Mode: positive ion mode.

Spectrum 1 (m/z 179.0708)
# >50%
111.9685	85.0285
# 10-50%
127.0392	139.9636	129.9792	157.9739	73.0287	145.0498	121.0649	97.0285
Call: By mass alone: 127.0392 C6H7O3+, 121.0649 C8H9O+, 97.0285 C5H5O2+, 85.0285 C4H5O2+, 73.0287 C3H5O2+. Retention time: 0.3 min.

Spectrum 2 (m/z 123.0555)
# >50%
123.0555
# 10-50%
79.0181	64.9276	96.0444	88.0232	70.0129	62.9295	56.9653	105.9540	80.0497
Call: C6H7N2O+; most likely C6H6N2O as [M+H]+. No structure assigned. Retention time: 0.3 min.

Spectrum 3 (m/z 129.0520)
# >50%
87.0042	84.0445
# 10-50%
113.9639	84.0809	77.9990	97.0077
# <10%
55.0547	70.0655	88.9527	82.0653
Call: Mass differences fit C3H6 to 87.0042. By mass alone: 84.0445 C4H6NO+. Retention time: 0.3 min.

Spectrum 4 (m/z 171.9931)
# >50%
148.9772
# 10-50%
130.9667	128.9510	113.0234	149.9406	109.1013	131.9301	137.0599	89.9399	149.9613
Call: Reads as iron adduct ion (FeC4H8N2O2+). A better scan would help confirm this. Confidence 0.85. Retention time: 0.3 min.

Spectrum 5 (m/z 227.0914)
# >50%
163.9402	123.0806 [C8H11O+]	167.0705 [C9H11O3+ loss of C2H4O2]	181.0500 [C9H9O4+ loss of C2H6O]	155.0705 [C8H11O3+ loss of C3H4O2]	128.9509	121.1013 [C9H13+]	186.9568	95.0856 [C7H11+]
# 10-50%
97.0649 [C6H9O+]
Call: C11H15O5+; most likely C11H14O5 as [M+H]+. No structure assigned. Confidence 0.97. Retention time: 0.3 min.

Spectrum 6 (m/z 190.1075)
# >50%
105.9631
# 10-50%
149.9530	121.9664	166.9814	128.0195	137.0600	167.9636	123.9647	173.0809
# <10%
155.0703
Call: Ion formula probably C8H16NO4+. Some main peaks are unassigned, so the spectrum may be mixed. Retention time: 0.3 min.

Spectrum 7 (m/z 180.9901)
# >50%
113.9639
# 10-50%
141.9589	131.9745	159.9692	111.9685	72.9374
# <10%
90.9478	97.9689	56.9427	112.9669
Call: Likely inorganic or metal-containing ion. Confidence 0.80. Retention time: 0.4 min.

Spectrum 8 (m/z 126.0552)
# >50%
84.9598	108.0445 [C6H6NO+ loss of H2O]	126.0552 [precursor]
# 10-50%
109.0286 [C6H5O2+ loss of NH3]	102.9704	80.0497 [C5H6N+ loss of CH2O2]	81.0337 [C5H5O+ loss of CH3NO]
# <10%
81.0701	56.9653	109.0479
Call: C6H8NO2+; most likely C6H7NO2 as [M+H]+. No structure assigned. Class: Phenols. Confidence 0.95. Retention time: 0.4 min.
Chance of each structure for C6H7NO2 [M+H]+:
4-aminobenzene-1,3-diol, Nc1ccc(O)cc1O 7%
4-Aminocatechol, Nc1ccc(O)c(O)c1 7%
3-aminobenzene-1,2-diol, Nc1cccc(O)c1O 7%
2-aminobenzene-1,3-diol, Nc1c(O)cccc1O 5%
aminohydroquinone, Nc1cc(O)ccc1O 4%
none of these 70%

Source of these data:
Acquired on: Q Exactive
Study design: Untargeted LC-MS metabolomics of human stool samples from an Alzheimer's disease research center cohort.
Sample: run type: blank
Data set: U19 Stanford ADRC Samples
